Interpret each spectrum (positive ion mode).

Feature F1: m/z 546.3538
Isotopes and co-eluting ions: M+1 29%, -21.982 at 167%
strong (>30%): 104.107 [C5H14NO+] 487.280 [C23H45NaO7P+ loss of C3H9N]
medium (5-30%): 86.097 [C5H12N+] 146.982 [C2H5NaO4P+] 341.305 [C21H41O3+] 546.354 [C26H54NNaO7P+ (precursor)]
weak (<5%): 57.070 60.081 71.073 71.086
Ion C26H54NNaO7P+, likely [M+Na]+ of C26H54NO7P; structure open. Class: Glycerophospholipids. Confidence 0.99. Retention time: 590 s. CE 40.

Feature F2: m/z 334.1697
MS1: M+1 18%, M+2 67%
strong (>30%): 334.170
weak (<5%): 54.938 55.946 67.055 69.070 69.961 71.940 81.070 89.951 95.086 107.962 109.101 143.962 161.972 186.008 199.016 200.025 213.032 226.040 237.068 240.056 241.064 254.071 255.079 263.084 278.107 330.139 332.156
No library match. No formula scored well. Neutral losses: C4H8 to 278.107. Retention time: 591 s. CE 40.

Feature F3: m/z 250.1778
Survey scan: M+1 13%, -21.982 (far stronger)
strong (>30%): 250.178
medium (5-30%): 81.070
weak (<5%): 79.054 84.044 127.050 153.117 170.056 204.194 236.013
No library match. No formula scored well. Retention time: 595 s. CE 40.

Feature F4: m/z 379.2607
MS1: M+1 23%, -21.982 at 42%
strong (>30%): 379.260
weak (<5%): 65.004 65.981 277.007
The ion is C21H40KO3+. Another ion of the same compound would help confirm this. Retention time: 598 s. CE 40.

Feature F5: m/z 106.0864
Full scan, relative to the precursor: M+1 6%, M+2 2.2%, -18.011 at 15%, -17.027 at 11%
strong (>30%): 70.065 [C4H8N+ loss of 2 H2O] 88.076 [C4H10NO+ loss of H2O] 106.086 [C4H12NO2+ (precursor)]
Likely Diethanolamine, OCCNCCO (C4H11NO2, [M+H]+). Class: Organonitrogen compounds. Confidence 0.87. Retention time: 600 s. CE 40.
Structure candidates for C4H11NO2 [M+H]+, most likely first: 0.87 Diethanolamine, OCCNCCO; 0.13 other

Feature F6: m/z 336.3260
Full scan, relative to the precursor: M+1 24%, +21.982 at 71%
strong (>30%): 55.055 [C4H7+] 67.054 [C5H7+] 69.070 [C5H9+] 81.070 [C6H9+] 83.086 [C6H11+] 95.086 [C7H11+] 97.101 [C7H13+] 109.101 [C8H13+] 301.289 [C22H37+ loss of H2O + NH3] 319.300 [C22H39O+ loss of NH3] 336.326 [C22H42NO+ (precursor)]
medium (5-30%): 57.070 [C4H9+] 71.086 [C5H11+] 79.054 [C6H7+] 91.054 [C7H7+] 93.070 [C7H9+] 100.076 [C5H10NO+] 105.070 [C8H9+] 107.086 [C8H11+] 111.117 [C8H15+] 114.092 [C6H12NO+] 119.086 [C9H11+] 121.101 [C9H13+] 123.117 [C9H15+] 133.101 [C10H13+] 135.117 [C10H15+] 137.133 [C10H17+] 149.133 [C11H17+]
Tentatively the lipid FA 22:2 amide (C22H41NO, [M+H]+). Confidence 0.61. Retention time: 606 s. CE 40.

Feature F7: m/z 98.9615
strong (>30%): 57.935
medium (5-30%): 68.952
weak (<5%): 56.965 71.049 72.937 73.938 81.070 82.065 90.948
Likely inorganic or metal-containing ion. Confidence 0.80. Retention time: 611 s. CE 40.

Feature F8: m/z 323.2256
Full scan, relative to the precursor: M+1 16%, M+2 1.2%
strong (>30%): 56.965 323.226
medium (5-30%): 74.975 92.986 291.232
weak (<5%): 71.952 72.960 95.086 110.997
Likely calcium adduct ion: CaC18H35O2+. Confidence 0.52. Retention time: 616 s. CE 40.

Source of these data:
Source: Mus musculus
Instrument: Thermo Q Exactive HF hybrid Orbitrap
Study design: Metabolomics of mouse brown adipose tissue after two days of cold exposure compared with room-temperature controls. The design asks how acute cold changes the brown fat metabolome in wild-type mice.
Time: 2 days
Material: brown adipose tissue
Genotype: wild type
Method: positive mode, BEH C18
Treatment: room temperature control 23 C
Title: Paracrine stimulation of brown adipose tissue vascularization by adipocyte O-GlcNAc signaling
